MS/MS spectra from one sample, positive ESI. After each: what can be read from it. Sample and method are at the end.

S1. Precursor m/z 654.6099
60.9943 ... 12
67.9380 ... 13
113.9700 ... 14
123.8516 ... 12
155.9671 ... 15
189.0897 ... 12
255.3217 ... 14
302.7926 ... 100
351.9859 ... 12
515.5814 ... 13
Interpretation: Reads as inorganic or metal-containing ion. The spectrum may be mixed. tR 16.7 min. CE 30.

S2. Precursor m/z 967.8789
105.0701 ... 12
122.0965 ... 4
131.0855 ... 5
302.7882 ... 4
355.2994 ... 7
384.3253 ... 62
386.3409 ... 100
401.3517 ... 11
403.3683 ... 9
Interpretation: No confident match or formula. tR 16.8 min. CE 30.

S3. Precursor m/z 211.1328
105.0337 ... 45 C7H5O+
123.0804 ... 44 C8H11O+ (loss of C4H8O2)
128.0193 ... 29
146.0299 ... 12
149.0594 ... 100 C9H9O2+ (loss of C3H10O)
151.0752 ... 17 C9H11O2+ (loss of C3H8O)
151.1119 ... 12 C10H15O+ (loss of C2H4O2)
153.0906 ... 27 C9H13O2+ (loss of C3H6O)
193.1586 ... 11
211.1328 ... 54 C12H19O3+ (precursor)
Interpretation: C12H19O3+; most likely C12H18O3 as [M+H]+. No structure assigned. tR 16.8 min. CE 30.

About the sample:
MS platform: Thermo Q Exactive HF-X Orbitrap
Study design: Hep3B liver cells expressing wild type or I148M mutant PNPLA3 were grown with or without oleic acid to study effects on the cellular lipidome. The design crosses genotype with oleic acid supplementation, with three biological replicates and technical injections each.
Run type: pooled QC
Method: data-dependent MS2, positive mode
This injection: chromatography: Reversed phase; Thermo Accucore C30 (150 x 2.1mm,2.6um); material: Hep3B Cells
Project: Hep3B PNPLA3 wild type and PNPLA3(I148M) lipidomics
